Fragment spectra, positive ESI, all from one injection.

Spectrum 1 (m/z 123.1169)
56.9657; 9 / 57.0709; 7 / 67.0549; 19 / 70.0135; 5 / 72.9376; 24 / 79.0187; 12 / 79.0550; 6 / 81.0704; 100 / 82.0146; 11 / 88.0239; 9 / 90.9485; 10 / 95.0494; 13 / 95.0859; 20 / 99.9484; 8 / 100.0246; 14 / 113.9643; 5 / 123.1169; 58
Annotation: Best ion formula, uncertain: C9H15+. May be an in-source fragment. (p = 0.77). RT 14.4 min.
Peaks:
57.0709 C4H9+ (C5H6 lost)
67.0549 C5H7+ (C4H8 lost)
79.0550 C6H7+ (C3H8 lost)
81.0704 C6H9+ (C3H6 lost)
95.0859 C7H11+ (C2H4 lost)
123.1169 C9H15+ precursor

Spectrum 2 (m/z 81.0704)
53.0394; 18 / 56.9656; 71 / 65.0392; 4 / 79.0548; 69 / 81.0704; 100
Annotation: Precursor loses C2H4 to 53.0394. Small ions: 79.0548 C6H7+, 65.0392 C5H5+. RT 14.4 min.

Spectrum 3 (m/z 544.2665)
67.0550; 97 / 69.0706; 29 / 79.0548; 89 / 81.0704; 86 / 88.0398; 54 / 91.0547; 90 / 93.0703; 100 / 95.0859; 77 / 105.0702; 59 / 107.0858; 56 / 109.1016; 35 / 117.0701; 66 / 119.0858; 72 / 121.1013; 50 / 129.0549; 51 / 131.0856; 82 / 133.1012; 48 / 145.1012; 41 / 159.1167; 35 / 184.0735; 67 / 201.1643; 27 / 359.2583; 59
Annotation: Probably LPS 20:5, C26H42NO9P, as [M+H]+. (p = 0.90). RT 14.4 min.
Peaks:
67.0550 C5H7+
69.0706 C5H9+
79.0548 C6H7+
81.0704 C6H9+
88.0398 C3H6NO2+
91.0547 C7H7+
93.0703 C7H9+
95.0859 C7H11+
105.0702 C8H9+
107.0858 C8H11+
109.1016 C8H13+
117.0701 C9H9+
119.0858 C9H11+
121.1013 C9H13+
129.0549 C6H9O3+
131.0856 C10H11+
133.1012 C10H13+
145.1012 C11H13+
159.1167 C12H15+
184.0735 C5H15NO4P+
201.1643 C15H21+
359.2583 C23H35O3+

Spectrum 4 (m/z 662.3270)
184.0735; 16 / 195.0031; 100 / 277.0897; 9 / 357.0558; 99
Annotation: Tentative formulas, best first: C29H54NNaO12P+ (score 0.22, explains 91%). RT 14.5 min.

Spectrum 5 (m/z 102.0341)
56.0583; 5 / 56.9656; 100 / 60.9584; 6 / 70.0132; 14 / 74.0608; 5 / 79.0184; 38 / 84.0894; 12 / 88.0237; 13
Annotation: No confident match or formula. RT 14.5 min.

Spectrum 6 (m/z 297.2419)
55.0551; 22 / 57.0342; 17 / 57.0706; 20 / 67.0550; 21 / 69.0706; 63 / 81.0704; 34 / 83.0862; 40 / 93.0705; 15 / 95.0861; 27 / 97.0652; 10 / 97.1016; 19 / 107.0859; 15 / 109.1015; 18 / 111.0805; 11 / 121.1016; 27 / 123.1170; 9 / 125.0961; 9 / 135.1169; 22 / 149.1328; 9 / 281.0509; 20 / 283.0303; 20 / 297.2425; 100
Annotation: Best ion formula, uncertain: C18H33O3+. This scan alone may not settle the call. (p = 0.87). RT 14.5 min.
Peaks:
55.0551 C4H7+
57.0342 C3H5O+
57.0706 C4H9+
67.0550 C5H7+
69.0706 C5H9+
81.0704 C6H9+
83.0862 C6H11+
93.0705 C7H9+
95.0861 C7H11+
97.0652 C6H9O+
97.1016 C7H13+
107.0859 C8H11+
109.1015 C8H13+
111.0805 C7H11O+
121.1016 C9H13+
123.1170 C9H15+
125.0961 C8H13O+
135.1169 C10H15+
149.1328 C11H17+
297.2425 C18H33O3+ precursor

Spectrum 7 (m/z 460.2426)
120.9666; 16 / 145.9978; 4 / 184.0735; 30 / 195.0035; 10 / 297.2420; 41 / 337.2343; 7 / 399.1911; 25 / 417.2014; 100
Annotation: Ion C20H40NNaO7P+, likely [M+Na]+ of C20H40NO7P; structure open. Class: Glycerophospholipids. (p = 0.96). RT 14.5 min.
Peaks:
145.9978 C2H6NNaO3P+
195.0035 C3H9NaO6P+
297.2420 C16H34NaO3+
399.1911 C18H33NaO6P+ (C2H7NO lost)
417.2014 C18H35NaO7P+ (C2H5N lost)

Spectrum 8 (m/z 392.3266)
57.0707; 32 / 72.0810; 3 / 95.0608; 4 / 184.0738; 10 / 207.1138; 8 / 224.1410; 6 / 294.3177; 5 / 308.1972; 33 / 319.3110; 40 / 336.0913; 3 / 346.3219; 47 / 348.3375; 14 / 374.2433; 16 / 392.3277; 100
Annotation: Best ion formula, uncertain: C23H42N3O2+. (p = 0.77). RT 14.5 min.
Peaks:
57.0707 C4H9+
72.0810 C4H10N+
95.0608 C5H7N2+
207.1138 C11H15N2O2+
224.1410 C11H18N3O2+
319.3110 C21H39N2+ (C2H3NO2 lost)
346.3219 C22H40N3+ (CH2O2 lost)
348.3375 C22H42N3+ (CO2 lost)
392.3277 C23H42N3O2+ precursor

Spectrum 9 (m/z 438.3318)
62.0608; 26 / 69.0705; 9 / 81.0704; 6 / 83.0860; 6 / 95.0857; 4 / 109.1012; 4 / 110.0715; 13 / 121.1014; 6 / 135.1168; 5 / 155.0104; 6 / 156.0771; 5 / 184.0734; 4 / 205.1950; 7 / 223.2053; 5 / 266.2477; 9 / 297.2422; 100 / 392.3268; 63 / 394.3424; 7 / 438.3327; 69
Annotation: Small ions: 135.1168 C10H15+, 121.1014 C9H13+, 110.0715 C5H8N3+, 83.0860 C6H11+, 81.0704 C6H9+, 69.0705 C5H9+, 62.0608 C2H8NO+. RT 14.5 min.

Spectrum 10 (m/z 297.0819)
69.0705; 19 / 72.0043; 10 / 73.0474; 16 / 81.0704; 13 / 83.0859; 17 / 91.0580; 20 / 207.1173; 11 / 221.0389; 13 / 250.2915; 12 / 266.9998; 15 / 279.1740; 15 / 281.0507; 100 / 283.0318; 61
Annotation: Small ions: 83.0859 C6H11+, 81.0704 C6H9+, 69.0705 C5H9+. RT 14.5 min.

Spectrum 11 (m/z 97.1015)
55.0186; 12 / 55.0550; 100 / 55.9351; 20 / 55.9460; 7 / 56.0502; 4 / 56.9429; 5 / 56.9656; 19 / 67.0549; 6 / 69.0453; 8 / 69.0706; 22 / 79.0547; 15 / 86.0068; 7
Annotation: Best ion formula, uncertain: C7H13+. This ion alone may not settle the call. (p = 0.83). RT 14.6 min.
Peaks:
55.0550 C4H7+ (C3H6 lost)
67.0549 C5H7+ (C2H6 lost)
69.0706 C5H9+ (C2H4 lost)

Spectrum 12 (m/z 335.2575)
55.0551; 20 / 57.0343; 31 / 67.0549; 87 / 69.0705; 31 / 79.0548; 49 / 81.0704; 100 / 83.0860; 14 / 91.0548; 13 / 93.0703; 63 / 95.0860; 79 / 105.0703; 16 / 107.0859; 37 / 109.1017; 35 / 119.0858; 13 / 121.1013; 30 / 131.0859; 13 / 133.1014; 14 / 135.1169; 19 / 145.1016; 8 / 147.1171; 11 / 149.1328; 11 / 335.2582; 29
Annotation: A weak lead: MG 18:3, C21H36O4, [M+H-H2O]+. (p = 0.59). RT 14.6 min.
Peaks:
55.0551 C4H7+
57.0343 C3H5O+
67.0549 C5H7+
69.0705 C5H9+
79.0548 C6H7+
81.0704 C6H9+
83.0860 C6H11+
91.0548 C7H7+
93.0703 C7H9+
95.0860 C7H11+
105.0703 C8H9+
107.0859 C8H11+
109.1017 C8H13+
119.0858 C9H11+
121.1013 C9H13+
131.0859 C10H11+
133.1014 C10H13+
135.1169 C10H15+
145.1016 C11H13+
147.1171 C11H15+
149.1328 C11H17+
335.2582 C21H35O3+ precursor

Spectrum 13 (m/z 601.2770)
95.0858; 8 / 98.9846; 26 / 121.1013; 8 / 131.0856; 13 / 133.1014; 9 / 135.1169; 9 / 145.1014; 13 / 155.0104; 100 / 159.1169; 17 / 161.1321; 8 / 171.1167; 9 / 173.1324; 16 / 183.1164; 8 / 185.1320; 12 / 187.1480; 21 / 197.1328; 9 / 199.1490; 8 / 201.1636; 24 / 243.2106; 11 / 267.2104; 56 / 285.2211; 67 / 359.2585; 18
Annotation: Best ion formula, uncertain: C29H46O11P+. (p = 0.68). RT 14.6 min.
Peaks:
95.0858 C7H11+
98.9846 H4O4P+
121.1013 C9H13+
131.0856 C10H11+
133.1014 C10H13+
135.1169 C10H15+
145.1014 C11H13+
155.0104 C3H8O5P+
159.1169 C12H15+
161.1321 C12H17+
171.1167 C13H15+
173.1324 C13H17+
187.1480 C14H19+
197.1328 C15H17+
199.1490 C15H19+
201.1636 C15H21+
243.2106 C18H27+
359.2585 C23H35O3+

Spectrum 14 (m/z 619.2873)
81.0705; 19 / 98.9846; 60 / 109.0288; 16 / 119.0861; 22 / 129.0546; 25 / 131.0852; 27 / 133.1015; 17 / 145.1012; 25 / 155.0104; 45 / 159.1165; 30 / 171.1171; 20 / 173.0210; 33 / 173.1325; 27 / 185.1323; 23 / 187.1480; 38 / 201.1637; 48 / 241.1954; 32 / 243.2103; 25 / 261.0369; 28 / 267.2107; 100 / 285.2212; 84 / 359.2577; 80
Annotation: Probably LPI 20:5, C29H47O12P, as [M+H]+. (p = 0.78). RT 14.6 min.
Peaks:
81.0705 C6H9+
98.9846 H4O4P+
109.0288 C6H5O2+
119.0861 C9H11+
129.0546 C6H9O3+
131.0852 C10H11+
133.1015 C10H13+
145.1012 C11H13+
155.0104 C3H8O5P+
159.1165 C12H15+
171.1171 C13H15+
173.0210 C3H10O6P+
173.1325 C13H17+
185.1323 C14H17+
187.1480 C14H19+
201.1637 C15H21+
241.1954 C18H25+
267.2107 C20H27+

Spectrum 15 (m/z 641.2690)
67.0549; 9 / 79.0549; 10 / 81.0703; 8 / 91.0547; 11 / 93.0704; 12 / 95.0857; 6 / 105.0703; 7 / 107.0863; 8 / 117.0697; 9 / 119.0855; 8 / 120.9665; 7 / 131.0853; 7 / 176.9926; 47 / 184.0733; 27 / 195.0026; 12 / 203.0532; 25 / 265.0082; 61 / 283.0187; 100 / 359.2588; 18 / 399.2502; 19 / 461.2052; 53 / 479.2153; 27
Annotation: Ion formula C29H47NaO12P+; adduct and structure open. RT 14.6 min.

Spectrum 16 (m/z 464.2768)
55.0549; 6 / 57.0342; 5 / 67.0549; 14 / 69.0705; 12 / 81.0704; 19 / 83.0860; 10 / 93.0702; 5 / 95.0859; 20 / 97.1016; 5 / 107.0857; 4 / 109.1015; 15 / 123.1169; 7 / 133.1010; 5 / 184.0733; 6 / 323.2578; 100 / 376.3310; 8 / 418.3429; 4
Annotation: Ion formula C22H43NO7P+; adduct and structure open. RT 14.7 min.

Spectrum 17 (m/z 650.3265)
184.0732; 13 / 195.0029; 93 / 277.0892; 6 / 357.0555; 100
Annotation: Tentative formulas, best first: C28H54NNaO12P+ (score 0.18, explains 91%). RT 14.7 min.

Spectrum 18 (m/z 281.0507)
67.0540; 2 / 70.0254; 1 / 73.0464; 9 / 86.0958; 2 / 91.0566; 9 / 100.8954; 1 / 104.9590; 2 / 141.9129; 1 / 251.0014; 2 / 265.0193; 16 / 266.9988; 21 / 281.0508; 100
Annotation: Reads as siloxane background ion. (p = 0.95). RT 14.7 min.

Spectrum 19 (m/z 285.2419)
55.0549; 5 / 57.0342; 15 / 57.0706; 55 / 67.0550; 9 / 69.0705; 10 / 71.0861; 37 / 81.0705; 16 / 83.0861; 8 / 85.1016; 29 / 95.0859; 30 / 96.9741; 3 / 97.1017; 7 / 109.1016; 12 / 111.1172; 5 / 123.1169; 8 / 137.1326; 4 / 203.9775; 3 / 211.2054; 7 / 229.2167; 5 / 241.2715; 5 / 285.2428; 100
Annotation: Ion C17H33O3+, likely [M+H-H2O]+ of C17H34O4; structure open. Class: Glycerolipids. (p = 0.86). RT 14.7 min.
Peaks:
55.0549 C4H7+
57.0342 C3H5O+
57.0706 C4H9+
67.0550 C5H7+
69.0705 C5H9+
71.0861 C5H11+
81.0705 C6H9+
83.0861 C6H11+
85.1016 C6H13+
95.0859 C7H11+
97.1017 C7H13+
109.1016 C8H13+
111.1172 C8H15+
123.1169 C9H15+
137.1326 C10H17+
211.2054 C14H27O+ (C3H6O2 lost)
229.2167 C14H29O2+ (C3H4O lost)
285.2428 C17H33O3+ precursor

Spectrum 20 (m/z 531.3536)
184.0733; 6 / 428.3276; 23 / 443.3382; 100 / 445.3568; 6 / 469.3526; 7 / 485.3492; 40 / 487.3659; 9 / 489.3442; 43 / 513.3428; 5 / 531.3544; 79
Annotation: Precursor loses C2H2O to 489.3442, CH2O2 to 485.3492. Tentative formulas, best first: C29H47N4O5+ (score 0.58, explains 91%). The first would be C29H46N4O5 as [M+H]+. Assuming C29H47N4O5+: fragment formulas: 489.3442 C27H45N4O4+, 487.3659 C28H47N4O3+, 485.3492 C28H45N4O3+, 443.3382 C26H43N4O2+, 428.3276 C26H42N3O2+. RT 14.8 min.

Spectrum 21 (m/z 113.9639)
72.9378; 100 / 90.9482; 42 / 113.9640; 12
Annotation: Probably not a sample metabolite as such: iron adduct ion, FeC2H4NO+. (p = 0.97). RT 14.8 min.

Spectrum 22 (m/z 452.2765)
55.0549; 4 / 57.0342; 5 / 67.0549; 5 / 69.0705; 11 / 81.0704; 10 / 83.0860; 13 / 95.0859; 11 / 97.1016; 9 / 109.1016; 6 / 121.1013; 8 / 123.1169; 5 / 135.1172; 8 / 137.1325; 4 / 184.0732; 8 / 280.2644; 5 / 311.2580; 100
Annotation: Ion formula C21H43NO7P+; adduct and structure open. RT 14.8 min.

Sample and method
Organism or sample type: Caenorhabditis elegans
Instrument: Q Exactive HF
Run details: method: MS2 acquisition: top5; genotype: wild type (N2); material: worm body (endo-metabolome)
Title: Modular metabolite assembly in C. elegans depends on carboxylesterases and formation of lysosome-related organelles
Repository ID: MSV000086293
